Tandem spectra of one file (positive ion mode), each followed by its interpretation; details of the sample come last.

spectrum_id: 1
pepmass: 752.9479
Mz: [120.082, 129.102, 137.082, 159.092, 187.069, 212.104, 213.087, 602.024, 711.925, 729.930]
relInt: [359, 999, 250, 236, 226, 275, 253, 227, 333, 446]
Fragments with one fitting formula: 120.082 C8H10N+. RT 6.1 min.

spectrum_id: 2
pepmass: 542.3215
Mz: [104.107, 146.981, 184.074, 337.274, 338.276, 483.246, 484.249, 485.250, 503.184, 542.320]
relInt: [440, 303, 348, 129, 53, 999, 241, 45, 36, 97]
label: ["C5H14NO+", "C2H5NaO4P+", null, "C21H37O3+", null, "C23H41NaO7P+ (loss of C3H9N)", null, null, null, "C26H50NNaO7P+ (precursor)"]
Ion C26H50NNaO7P+, likely [M+Na]+ of C26H50NO7P; structure open. Estimated probability 0.95. RT 8.5 min.

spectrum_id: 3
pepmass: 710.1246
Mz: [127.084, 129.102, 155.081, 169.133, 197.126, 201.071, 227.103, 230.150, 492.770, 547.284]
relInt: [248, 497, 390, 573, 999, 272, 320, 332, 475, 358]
Not annotated. RT 4.0 min.

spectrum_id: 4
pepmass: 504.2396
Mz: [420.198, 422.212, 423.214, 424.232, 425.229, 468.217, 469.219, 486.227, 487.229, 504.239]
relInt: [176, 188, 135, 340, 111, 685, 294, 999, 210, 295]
Formula candidates: C27H38NO6S+ (74% of fragment height). Mass differences fit H2O to 486.227, 2 H2O to 468.217. RT 7.2 min.

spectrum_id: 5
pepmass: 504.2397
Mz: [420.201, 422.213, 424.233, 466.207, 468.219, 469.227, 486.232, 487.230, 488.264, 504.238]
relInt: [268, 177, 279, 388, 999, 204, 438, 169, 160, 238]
Formula candidates: C23H38NO11+ (72% of fragment height). Mass differences fit 2 H2O to 468.219. RT 7.1 min.

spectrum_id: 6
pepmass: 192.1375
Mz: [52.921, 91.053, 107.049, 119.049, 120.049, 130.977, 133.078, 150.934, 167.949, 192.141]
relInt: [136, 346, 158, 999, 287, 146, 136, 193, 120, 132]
The ion is C12H18NO+. Much of the strong signal is not assigned to this ion. RT 6.0 min.

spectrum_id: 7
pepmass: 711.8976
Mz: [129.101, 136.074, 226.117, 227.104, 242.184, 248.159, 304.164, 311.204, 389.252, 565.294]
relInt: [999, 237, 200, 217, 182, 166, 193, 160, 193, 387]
Not annotated. RT 4.4 min.

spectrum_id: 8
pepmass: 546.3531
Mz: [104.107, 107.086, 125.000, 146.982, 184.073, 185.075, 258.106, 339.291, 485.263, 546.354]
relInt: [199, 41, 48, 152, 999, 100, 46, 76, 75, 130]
label: ["C5H14NO+", "C8H11+", "C2H6O4P+", null, "C5H15NO4P+", null, null, null, null, "C28H53NO7P+ (precursor)"]
Ion C28H53NO7P+, likely [M+H]+ of C28H52NO7P; structure open. Likely class: Glycerophospholipids. Estimated probability 0.95. RT 8.8 min.

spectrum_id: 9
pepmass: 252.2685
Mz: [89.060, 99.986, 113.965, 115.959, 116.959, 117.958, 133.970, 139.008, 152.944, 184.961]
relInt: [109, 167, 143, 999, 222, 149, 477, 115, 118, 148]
Unknown. RT 7.6 min.

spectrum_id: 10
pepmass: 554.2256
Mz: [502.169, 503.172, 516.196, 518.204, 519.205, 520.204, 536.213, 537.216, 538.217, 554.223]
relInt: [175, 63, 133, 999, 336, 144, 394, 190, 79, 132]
Mass differences fit H2O to 536.213, 2 H2O to 518.204. RT 6.5 min.

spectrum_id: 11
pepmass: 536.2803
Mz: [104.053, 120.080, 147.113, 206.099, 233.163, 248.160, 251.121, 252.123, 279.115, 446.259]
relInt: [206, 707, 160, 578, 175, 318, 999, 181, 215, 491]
Fragments with one fitting formula: 120.080 C8H10N+. RT 4.7 min.

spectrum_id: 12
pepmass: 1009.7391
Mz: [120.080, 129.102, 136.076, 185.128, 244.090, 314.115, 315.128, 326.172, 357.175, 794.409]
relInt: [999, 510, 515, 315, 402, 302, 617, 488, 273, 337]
Fragments with one fitting formula: 120.080 C8H10N+. RT 7.6 min.

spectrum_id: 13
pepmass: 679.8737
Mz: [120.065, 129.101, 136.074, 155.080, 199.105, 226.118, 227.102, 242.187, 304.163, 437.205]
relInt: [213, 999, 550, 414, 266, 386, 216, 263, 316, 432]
Fragments with one fitting formula: 120.065 C4H10NO3+. RT 4.6 min.

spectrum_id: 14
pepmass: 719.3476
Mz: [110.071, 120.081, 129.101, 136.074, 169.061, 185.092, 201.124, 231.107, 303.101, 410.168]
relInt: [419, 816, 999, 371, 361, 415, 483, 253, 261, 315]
Fragments with one fitting formula: 120.081 C8H10N+. RT 6.1 min.

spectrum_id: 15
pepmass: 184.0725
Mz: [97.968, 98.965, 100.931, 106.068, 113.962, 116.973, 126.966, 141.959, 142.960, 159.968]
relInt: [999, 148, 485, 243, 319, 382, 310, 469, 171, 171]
The ion is C5H15NO4P+. Possibly formed in the source. Much of the strong signal is not assigned to this ion. RT 8.6 min.

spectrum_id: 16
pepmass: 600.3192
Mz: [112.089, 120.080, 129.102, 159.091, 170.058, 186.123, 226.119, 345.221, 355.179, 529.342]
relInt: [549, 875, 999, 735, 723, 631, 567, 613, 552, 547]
Fragments with one fitting formula: 120.080 C8H10N+. RT 4.6 min.

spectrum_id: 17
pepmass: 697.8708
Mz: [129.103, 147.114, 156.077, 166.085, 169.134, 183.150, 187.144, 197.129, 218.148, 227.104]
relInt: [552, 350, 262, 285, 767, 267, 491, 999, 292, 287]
Fragments with one fitting formula: 169.134 C9H17N2O+. RT 4.3 min.

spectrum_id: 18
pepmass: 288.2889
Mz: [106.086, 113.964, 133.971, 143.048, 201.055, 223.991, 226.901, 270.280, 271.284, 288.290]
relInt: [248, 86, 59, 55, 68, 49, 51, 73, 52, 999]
Best ion formula, uncertain: C17H38NO2+. RT 7.3 min.

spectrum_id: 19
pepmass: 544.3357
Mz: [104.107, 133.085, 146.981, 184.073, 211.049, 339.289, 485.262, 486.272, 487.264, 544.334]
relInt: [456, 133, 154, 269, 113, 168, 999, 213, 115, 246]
label: ["C5H14NO+", null, "C2H5NaO4P+", null, "C8H13NaO3P+", "C21H39O3+", "C23H43NaO7P+ (loss of C3H9N)", null, null, "C26H52NNaO7P+ (precursor)"]
Likely the lipid LPC 18:1 (C26H52NO7P, [M+Na]+). Estimated probability 0.73. RT 9.0 min.

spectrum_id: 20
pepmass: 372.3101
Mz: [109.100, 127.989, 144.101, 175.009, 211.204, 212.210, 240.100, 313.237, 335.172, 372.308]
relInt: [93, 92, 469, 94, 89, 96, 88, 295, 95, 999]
The ion is C21H42NO4+. RT 8.4 min.

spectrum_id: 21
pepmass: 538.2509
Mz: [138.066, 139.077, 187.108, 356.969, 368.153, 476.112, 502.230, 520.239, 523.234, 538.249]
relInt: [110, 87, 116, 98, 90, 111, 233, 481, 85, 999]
Formula candidates: C27H35F3N3O5+ (60% of fragment height). Mass differences fit H2O to 520.239, 2 H2O to 502.230. RT 6.6 min.

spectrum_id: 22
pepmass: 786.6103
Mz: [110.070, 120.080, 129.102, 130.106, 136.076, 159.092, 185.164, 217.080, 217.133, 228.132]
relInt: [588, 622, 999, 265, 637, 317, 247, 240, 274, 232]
Fragments with one fitting formula: 120.080 C8H10N+. RT 7.0 min.

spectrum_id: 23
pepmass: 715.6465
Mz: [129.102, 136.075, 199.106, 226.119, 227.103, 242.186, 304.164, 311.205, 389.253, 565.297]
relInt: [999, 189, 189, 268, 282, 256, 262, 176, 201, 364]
Unassigned. RT 4.6 min.

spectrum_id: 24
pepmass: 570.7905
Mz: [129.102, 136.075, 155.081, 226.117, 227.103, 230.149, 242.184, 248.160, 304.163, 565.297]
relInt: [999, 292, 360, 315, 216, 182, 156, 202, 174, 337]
Unassigned. RT 4.6 min.

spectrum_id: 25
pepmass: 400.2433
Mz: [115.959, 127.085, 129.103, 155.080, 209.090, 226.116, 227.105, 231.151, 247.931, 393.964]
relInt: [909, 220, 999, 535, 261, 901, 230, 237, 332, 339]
Fragments with one fitting formula: 129.103 C6H13N2O+. RT 4.4 min.

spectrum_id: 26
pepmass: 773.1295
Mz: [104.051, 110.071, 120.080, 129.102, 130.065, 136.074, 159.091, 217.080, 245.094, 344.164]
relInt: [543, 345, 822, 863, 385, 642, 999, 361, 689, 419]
Fragments with one fitting formula: 130.065 C9H8N+, 120.080 C8H10N+. RT 7.0 min.

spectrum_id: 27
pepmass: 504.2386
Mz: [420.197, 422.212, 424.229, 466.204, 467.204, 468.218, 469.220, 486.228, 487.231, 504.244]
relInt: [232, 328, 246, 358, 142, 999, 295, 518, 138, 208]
Mass differences fit H2O to 486.228, 2 H2O to 468.218. RT 7.0 min.

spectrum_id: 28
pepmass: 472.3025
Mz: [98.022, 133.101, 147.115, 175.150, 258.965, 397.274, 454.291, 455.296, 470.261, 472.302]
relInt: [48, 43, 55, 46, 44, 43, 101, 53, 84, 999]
label: [null, "C10H13+", null, null, null, "C26H37O3+ (loss of H6NNaO2)", "C26H41NNaO4+ (loss of H2O)", "C26H42NNaO4+•", null, "C26H43NNaO5+ (precursor)"]
Tentatively glycodeoxycholic acid, CC(CCC(=O)NCC(=O)O)C1CCC2C3CCC4CC(O)CCC4(C)C3CC(O)C12C or a related isomer (C26H43NO5, [M+Na]+). Estimated probability 0.58. RT 7.1 min.
Possible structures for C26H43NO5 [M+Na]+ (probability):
glycodeoxycholic acid, CC(CCC(=O)NCC(=O)O)C1CCC2C3CCC4CC(O)CCC4(C)C3CC(O)C12C (0.10)
Glycohyodeoxycholic acid, CC(CCC(=O)NCC(=O)O)C1CCC2C3CC(O)C4CC(O)CCC4(C)C3CCC12C (0.07)
CC(CCC(=O)O)C1CCC2C3CCC4CC(OC(=O)CN)CCC4(C)C3CC(O)C12C (0.06)
CC(CCC(=O)O)C1CCC2C3C(O)CC4CC(OC(=O)CN)CCC4(C)C3CCC12C (0.04)
not listed (0.73)

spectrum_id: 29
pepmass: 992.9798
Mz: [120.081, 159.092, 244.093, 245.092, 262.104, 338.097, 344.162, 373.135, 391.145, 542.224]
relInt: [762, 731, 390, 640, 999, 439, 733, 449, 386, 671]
Fragments with one fitting formula: 120.081 C8H10N+. RT 6.9 min.

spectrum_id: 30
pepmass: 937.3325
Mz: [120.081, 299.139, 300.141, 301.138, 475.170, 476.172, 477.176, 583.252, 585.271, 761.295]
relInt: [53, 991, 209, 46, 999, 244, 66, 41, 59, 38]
label: ["C8H10N+", "C17H19N2O3+", null, "C13H21N2O6+", null, null, null, null, null, null]
Tentatively Bilirubin diglucuronide, C=CC1=C(C)C(=Cc2[nH]c(Cc3[nH]c(C=C4NC(=O)C(C)=C4C=C)c(C)c3CCC(=O)OC3OC(C(=O)O)C(O)C(O)C3O)c(CCC(=O)OC3OC(C(=O)O)C(O)C(O)C3O)c2C)NC1=O or a related isomer (C45H52N4O18, [M+H]+). Estimated probability 0.52. RT 6.4 min.
Possible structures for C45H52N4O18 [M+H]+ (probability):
Bilirubin diglucuronide, C=CC1=C(C)C(=Cc2[nH]c(Cc3[nH]c(C=C4NC(=O)C(C)=C4C=C)c(C)c3CCC(=O)OC3OC(C(=O)O)C(O)C(O)C3O)c(CCC(=O)OC3OC(C(=O)O)C(O)C(O)C3O)c2C)NC1=O (0.30)
C=CC1=C(C)C(OC(=O)C2OC(O)C(O)C(O)C2O)=NC1=Cc1[nH]c(Cc2[nH]c(C=C3N=C(OC(=O)C4OC(O)C(O)C(O)C4O)C(C=C)=C3C)c(C)c2CCC(=O)O)c(CCC(=O)O)c1C (0.04)
not listed (0.66)

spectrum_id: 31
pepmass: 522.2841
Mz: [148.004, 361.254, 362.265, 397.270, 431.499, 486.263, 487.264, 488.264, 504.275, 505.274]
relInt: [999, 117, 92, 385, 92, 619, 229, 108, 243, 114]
label: [null, null, null, "C24H38NaO3+ (loss of C2H7NO3S)", null, null, null, null, "C26H43NNaO5S+ (loss of H2O)", null]
Tentatively Taurodeoxycholic acid, CC(CCC(=O)NCCS(=O)(=O)O)C1CCC2C3CCC4CC(O)CCC4(C)C3CC(O)C12C or a related isomer (C26H45NO6S, [M+Na]+). Estimated probability 0.58. RT 6.6 min.
Possible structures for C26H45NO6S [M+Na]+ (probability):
Taurodeoxycholic acid, CC(CCC(=O)NCCS(=O)(=O)O)C1CCC2C3CCC4CC(O)CCC4(C)C3CC(O)C12C (0.26)
not listed (0.74)

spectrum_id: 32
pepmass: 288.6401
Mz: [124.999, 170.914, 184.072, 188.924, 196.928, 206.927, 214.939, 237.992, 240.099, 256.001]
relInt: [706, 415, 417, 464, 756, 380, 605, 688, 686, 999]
Unknown. RT 8.8 min.

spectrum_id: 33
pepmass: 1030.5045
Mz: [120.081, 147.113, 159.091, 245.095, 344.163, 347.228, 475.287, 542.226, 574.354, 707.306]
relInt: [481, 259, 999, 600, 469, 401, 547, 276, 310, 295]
Fragments with one fitting formula: 120.081 C8H10N+. RT 7.0 min.

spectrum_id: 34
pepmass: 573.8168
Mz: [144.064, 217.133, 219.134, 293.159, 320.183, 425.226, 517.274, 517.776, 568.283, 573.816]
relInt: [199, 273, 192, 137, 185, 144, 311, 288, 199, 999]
No confident match or formula. RT 4.5 min.

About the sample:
Organism or sample type: Homo sapiens
Acquired on: maXis
Preparation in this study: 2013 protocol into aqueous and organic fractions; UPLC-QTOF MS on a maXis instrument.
Method: aqueous extract, maXis
Material: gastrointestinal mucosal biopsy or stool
Data set: Human dataset
Tags: Human, Gastrointestinal tract
MassIVE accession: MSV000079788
